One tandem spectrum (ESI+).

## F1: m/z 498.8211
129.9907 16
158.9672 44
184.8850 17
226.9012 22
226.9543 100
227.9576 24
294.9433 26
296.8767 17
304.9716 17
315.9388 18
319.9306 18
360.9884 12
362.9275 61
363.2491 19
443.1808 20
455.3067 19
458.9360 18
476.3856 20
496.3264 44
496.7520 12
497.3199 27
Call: Reads as inorganic or metal-containing ion. Estimated probability 0.65. Observed at 9.3 min.

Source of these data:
Organism: Homo sapiens
MS platform: maXis
Study design: Skin swabs from many body sites of two healthy volunteers were analysed by LC-MS/MS to map the molecular composition of the skin surface in 3D. Beauty products used by the subjects and blanks are also included.
Clinical group: healthy
Material: skin swab
Extract: ethanol-water (1:1)
Method: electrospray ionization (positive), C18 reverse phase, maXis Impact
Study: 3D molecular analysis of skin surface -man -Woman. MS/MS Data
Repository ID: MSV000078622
